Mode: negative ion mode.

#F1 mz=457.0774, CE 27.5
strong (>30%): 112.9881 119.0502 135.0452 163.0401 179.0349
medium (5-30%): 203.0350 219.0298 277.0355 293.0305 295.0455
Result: [M-H]- of C22H18O11, probably O=C(C=Cc1ccc(O)cc1)OC(C(=O)O)C(OC(=O)C=Cc1ccc(O)c(O)c1)C(=O)O. (p = 0.72).
Ranked candidates for C22H18O11 [M-H]-: O=C(C=Cc1ccc(O)cc1)OC(C(=O)O)C(OC(=O)C=Cc1ccc(O)c(O)c1)C(=O)O: 0.72; other: 0.28
Peak formulas, by exact mass: 112.9881: C4HO4-; 119.0502: C8H7O-; 135.0452: C8H7O2-; 163.0401: C9H7O3- coumarate; 179.0349: C9H7O4- caffeate; 203.0350: C11H7O4-; 219.0298: C11H7O5-; 277.0355: C13H9O7-; 293.0305: C13H9O8-; 295.0455: C13H11O8-

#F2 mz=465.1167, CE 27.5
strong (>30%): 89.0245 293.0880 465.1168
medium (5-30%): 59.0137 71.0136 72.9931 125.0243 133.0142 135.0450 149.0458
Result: Tentative composition C19H26ClO11-. (p = 0.80).
Peak formulas, by exact mass: 59.0137: C2H3O2-; 71.0136: C3H3O2-; 72.9931: C2HO3-; 89.0245: C3H5O3-; 125.0243: C6H5O3-; 133.0142: C4H5O5-; 135.0450: C8H7O2-; 149.0458: C5H9O5-; 293.0880: C11H17O9-; 465.1168: C19H26ClO11- precursor

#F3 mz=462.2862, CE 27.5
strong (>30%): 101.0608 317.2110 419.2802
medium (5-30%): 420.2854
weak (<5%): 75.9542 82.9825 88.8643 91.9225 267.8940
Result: Neutral losses: HNCO to 419.2802. By mass alone: 101.0608 C5H9O2-.

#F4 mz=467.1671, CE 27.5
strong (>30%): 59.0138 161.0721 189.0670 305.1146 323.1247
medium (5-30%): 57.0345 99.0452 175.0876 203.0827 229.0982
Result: Tentative composition C21H27N2O10-. (p = 0.63).
Peak formulas, by exact mass: 57.0345: C3H5O-; 59.0138: C2H3O2-; 99.0452: C5H7O2-; 161.0721: C9H9N2O-; 175.0876: C10H11N2O-; 189.0670: C10H9N2O2-; 203.0827: C11H11N2O2-; 229.0982: C13H13N2O2-; 305.1146: C15H17N2O5-; 323.1247: C15H19N2O6-

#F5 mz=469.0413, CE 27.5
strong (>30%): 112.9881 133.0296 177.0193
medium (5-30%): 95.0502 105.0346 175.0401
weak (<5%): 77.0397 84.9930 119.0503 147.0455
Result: Tentative composition C22H13O12-. (p = 0.65).
Peak formulas, by exact mass: 77.0397: C6H5-; 84.9930: C3HO3-; 105.0346: C7H5O-; 112.9881: C4HO4-; 133.0296: C8H5O2-; 175.0401: C10H7O3-; 177.0193: C9H5O4-

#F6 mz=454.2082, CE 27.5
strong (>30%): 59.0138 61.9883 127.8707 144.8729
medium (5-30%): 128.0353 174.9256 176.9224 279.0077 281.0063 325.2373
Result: By mass alone: 128.0353 C5H6NO3-, 59.0138 C2H3O2-.

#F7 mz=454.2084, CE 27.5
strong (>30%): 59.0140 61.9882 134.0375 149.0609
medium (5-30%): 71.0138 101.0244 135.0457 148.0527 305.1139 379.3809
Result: Formula candidates: C22H32NO9- (76% of fragment height). Under C22H32NO9-: fragment formulas: 149.0609 C9H9O2-, 135.0457 C8H7O2-, 101.0244 C4H5O3-, 71.0138 C3H3O2-, 59.0140 C2H3O2-.

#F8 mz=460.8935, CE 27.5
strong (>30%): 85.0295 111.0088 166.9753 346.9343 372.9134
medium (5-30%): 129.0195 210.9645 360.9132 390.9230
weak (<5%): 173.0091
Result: Likely inorganic or metal-containing ion. (p = 0.80).

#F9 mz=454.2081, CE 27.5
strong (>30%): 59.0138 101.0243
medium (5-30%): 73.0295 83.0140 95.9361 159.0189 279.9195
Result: Tentative composition C22H32NO9-. (p = 0.74).
Peak formulas, by exact mass: 59.0138: C2H3O2-; 73.0295: C3H5O2-; 83.0140: C4H3O2-; 101.0243: C4H5O3-

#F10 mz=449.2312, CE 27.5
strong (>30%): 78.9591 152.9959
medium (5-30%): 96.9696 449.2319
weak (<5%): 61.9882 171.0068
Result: Tentatively the lipid LPA 18:2;O (C21H39O8P, [M-H]-). (p = 0.94).
Peak formulas, by exact mass: 78.9591: O3P-; 96.9696: H2O4P-; 152.9959: C3H6O5P-; 171.0068: C3H8O6P-; 449.2319: C21H38O8P- precursor

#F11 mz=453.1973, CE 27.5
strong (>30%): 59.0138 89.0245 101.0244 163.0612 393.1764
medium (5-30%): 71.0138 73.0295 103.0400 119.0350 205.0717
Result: Likely formula C17H30O10 ([M+CH3COO]-, ion C19H33O12-). (p = 0.75).
Ranked candidates for C17H30O10 [M+CH3COO]-: C=C(C)CCOC1OC(COC2OC(C)C(O)C(O)C2O)C(O)C(O)C1O (in silico): 0.11; C=CC(C)(C)OC1OC(COC2OC(C)C(O)C(O)C2O)C(O)C(O)C1O: 0.08; other: 0.81
Peak formulas, by exact mass: 59.0138: C2H3O2-; 71.0138: C3H3O2-; 73.0295: C3H5O2-; 89.0245: C3H5O3-; 101.0244: C4H5O3-; 103.0400: C4H7O3-; 119.0350: C4H7O4-; 163.0612: C6H11O5-; 205.0717: C8H13O6-; 393.1764: C17H29O10-

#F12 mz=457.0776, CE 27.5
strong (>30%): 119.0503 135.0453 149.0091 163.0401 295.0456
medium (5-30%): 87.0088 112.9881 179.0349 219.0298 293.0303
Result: [M-H]- of C22H18O11, probably O=C(C=Cc1ccc(O)cc1)OC(C(=O)O)C(OC(=O)C=Cc1ccc(O)c(O)c1)C(=O)O. Likely class: Cinnamic acids and derivatives. (p = 0.72).
Ranked candidates for C22H18O11 [M-H]-: O=C(C=Cc1ccc(O)cc1)OC(C(=O)O)C(OC(=O)C=Cc1ccc(O)c(O)c1)C(=O)O: 0.72; other: 0.28
Peak formulas, by exact mass: 87.0088: C3H3O3-; 112.9881: C4HO4-; 119.0503: C8H7O-; 135.0453: C8H7O2-; 149.0091: C4H5O6-; 163.0401: C9H7O3- coumarate; 179.0349: C9H7O4- caffeate; 219.0298: C11H7O5-; 293.0303: C13H9O8-; 295.0456: C13H11O8-

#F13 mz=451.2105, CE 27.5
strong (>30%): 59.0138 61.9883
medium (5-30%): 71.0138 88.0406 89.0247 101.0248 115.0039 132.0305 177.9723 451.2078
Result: By mass alone: 115.0039 C4H3O4-, 101.0248 C4H5O3-, 89.0247 C3H5O3-, 88.0406 C3H6NO2-, 71.0138 C3H3O2-, 59.0138 C2H3O2-.

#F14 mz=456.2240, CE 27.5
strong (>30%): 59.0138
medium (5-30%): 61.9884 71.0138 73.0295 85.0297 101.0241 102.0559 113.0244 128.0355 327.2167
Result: Tentative composition C22H34NO9-. (p = 0.76).
Peak formulas, by exact mass: 59.0138: C2H3O2-; 71.0138: C3H3O2-; 73.0295: C3H5O2-; 85.0297: C4H5O2-; 101.0241: C4H5O3-; 102.0559: C4H8NO2-; 113.0244: C5H5O3-; 128.0355: C5H6NO3-

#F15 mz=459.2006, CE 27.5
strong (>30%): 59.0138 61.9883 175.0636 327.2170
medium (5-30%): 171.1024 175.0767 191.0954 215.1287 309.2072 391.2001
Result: By mass alone: 59.0138 C2H3O2-.

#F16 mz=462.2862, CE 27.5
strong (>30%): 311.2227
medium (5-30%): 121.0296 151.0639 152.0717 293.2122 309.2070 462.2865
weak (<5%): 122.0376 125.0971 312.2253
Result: Tentative composition C26H40NO6-. (p = 0.88).
Peak formulas, by exact mass: 121.0296: C7H5O2-; 151.0639: C8H9NO2-•; 152.0717: C8H10NO2-; 293.2122: C18H29O3-; 309.2070: C18H29O4-; 311.2227: C18H31O4-; 462.2865: C26H40NO6- precursor

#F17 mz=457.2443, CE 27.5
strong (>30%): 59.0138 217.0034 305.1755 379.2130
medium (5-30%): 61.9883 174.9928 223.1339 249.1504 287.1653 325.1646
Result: By mass alone: 59.0138 C2H3O2-.

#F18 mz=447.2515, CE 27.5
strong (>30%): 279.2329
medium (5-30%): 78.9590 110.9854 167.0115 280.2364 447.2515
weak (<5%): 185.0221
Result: Tentatively CCCCCC=CCC=CCCCCCCCC(=O)OCC(O)COP(=O)(O)OC or a related isomer (C22H41O7P, [M-H]-). (p = 0.55).
Ranked candidates for C22H41O7P [M-H]-: CCCCCC=CCC=CCCCCCCCC(=O)OCC(O)COP(=O)(O)OC: 0.55; CCCCCC=CCC=CCCCCCCCC(=O)OC(CO)COP(=O)(O)OC (in silico): 0.06; other: 0.39
Peak formulas, by exact mass: 78.9590: O3P-; 110.9854: CH4O4P-; 167.0115: C4H8O5P-; 279.2329: C18H31O2-; 447.2515: C22H40O7P- precursor

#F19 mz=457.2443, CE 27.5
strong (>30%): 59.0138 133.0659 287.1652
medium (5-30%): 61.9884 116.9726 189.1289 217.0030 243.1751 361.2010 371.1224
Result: Tentative composition C23H37O9-. (p = 0.66).
Peak formulas, by exact mass: 59.0138: C2H3O2-; 133.0659: C9H9O-; 189.1289: C13H17O-; 243.1751: C17H23O-

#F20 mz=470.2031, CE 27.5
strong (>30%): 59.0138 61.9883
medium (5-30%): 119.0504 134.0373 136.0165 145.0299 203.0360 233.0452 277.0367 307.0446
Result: Tentative composition C22H32NO10-. (p = 0.83).
Peak formulas, by exact mass: 59.0138: C2H3O2-; 119.0504: C8H7O-; 134.0373: C8H6O2-•; 136.0165: C7H4O3-•; 145.0299: C9H5O2-; 203.0360: C11H7O4-; 233.0452: C12H9O5-

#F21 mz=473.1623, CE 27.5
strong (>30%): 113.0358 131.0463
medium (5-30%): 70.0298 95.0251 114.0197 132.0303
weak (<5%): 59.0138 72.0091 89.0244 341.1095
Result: By mass alone: 114.0197 C4H4NO3-, 113.0358 C4H5N2O2-, 95.0251 C4H3N2O-, 70.0298 C3H4NO-. Formula candidates: C29H21N4O3- (89% of fragment height).

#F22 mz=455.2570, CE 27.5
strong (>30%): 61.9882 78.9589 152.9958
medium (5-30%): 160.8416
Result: Tentative composition C24H40O6P-. (p = 0.78).
Peak formulas, by exact mass: 78.9589: O3P-; 152.9958: C3H6O5P-

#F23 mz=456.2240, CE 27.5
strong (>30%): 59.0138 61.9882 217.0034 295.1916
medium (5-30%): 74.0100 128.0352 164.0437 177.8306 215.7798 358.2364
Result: Tentative composition C22H34NO9-. (p = 0.70).
Peak formulas, by exact mass: 59.0138: C2H3O2-; 128.0352: C5H6NO3-; 295.1916: C17H27O4-

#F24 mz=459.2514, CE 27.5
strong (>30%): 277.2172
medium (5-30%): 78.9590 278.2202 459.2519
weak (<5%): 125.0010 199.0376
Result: Tentatively CCC=CCC=CCC=CCCCCCCCC(=O)OCC(O)COP(=O)(O)OCC or a related isomer (C23H41O7P, [M-H]-). Likely class: Glycerophospholipids. (p = 0.53).
Ranked candidates for C23H41O7P [M-H]-: CCC=CCC=CCC=CCCCCCCCC(=O)OCC(O)COP(=O)(O)OCC: 0.53; CCC=CCC=CCC=CCCCCCCCC(=O)OC(CO)COP(=O)(O)OCC (in silico): 0.03; other: 0.44
Peak formulas, by exact mass: 78.9590: O3P-; 277.2172: C18H29O2-; 459.2519: C23H40O7P- precursor

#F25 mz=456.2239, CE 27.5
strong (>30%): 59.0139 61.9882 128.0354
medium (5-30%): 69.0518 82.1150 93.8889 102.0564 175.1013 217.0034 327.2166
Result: Tentative composition C22H34NO9-. (p = 0.77).
Peak formulas, by exact mass: 59.0139: C2H3O2-; 102.0564: C4H8NO2-; 128.0354: C5H6NO3-; 175.1013: C11H13NO-•

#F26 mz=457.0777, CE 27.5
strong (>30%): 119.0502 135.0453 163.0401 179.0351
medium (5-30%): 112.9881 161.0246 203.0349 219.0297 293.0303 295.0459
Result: [M-H]- of C22H18O11, probably O=C(C=Cc1ccc(O)cc1)OC(C(=O)O)C(OC(=O)C=Cc1ccc(O)c(O)c1)C(=O)O. Likely class: Cinnamic acids and derivatives. (p = 0.72).
Ranked candidates for C22H18O11 [M-H]-: O=C(C=Cc1ccc(O)cc1)OC(C(=O)O)C(OC(=O)C=Cc1ccc(O)c(O)c1)C(=O)O: 0.72; other: 0.28
Peak formulas, by exact mass: 112.9881: C4HO4-; 119.0502: C8H7O-; 135.0453: C8H7O2-; 161.0246: C9H5O3-; 163.0401: C9H7O3- coumarate; 179.0351: C9H7O4- caffeate; 203.0349: C11H7O4-; 219.0297: C11H7O5-; 293.0303: C13H9O8-; 295.0459: C13H11O8-

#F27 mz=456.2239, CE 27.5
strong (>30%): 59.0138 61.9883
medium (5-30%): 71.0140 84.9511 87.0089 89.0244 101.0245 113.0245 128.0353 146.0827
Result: Tentative composition C22H34NO9-. (p = 0.76).
Peak formulas, by exact mass: 59.0138: C2H3O2-; 71.0140: C3H3O2-; 87.0089: C3H3O3-; 89.0244: C3H5O3-; 101.0245: C4H5O3-; 113.0245: C5H5O3-; 128.0353: C5H6NO3-; 146.0827: C6H12NO3-

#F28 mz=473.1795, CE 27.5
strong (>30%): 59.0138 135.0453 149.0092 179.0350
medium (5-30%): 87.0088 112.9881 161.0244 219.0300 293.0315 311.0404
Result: By mass alone: 87.0088 C3H3O3-, 59.0138 C2H3O2-.

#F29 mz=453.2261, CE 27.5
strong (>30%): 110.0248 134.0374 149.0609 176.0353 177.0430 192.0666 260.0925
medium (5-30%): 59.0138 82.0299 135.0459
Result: By mass alone: 110.0248 C5H4NO2-, 82.0299 C4H4NO-, 59.0138 C2H3O2-.

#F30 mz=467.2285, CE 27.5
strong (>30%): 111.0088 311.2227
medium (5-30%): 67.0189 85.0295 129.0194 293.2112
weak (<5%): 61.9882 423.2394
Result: Likely formula C24H36O9 ([M-H]-, ion C24H35O9-). (p = 0.71).
Peak formulas, by exact mass: 67.0189: C4H3O-; 85.0295: C4H5O2-; 111.0088: C5H3O3-; 129.0194: C5H5O4-; 311.2227: C18H31O4-

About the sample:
Study organism: Sagittaria trifolia
Acquired on: Q Exactive
Study: Reference metabolome of Sagittaria trifolia, several tissues, redundant spectra removed
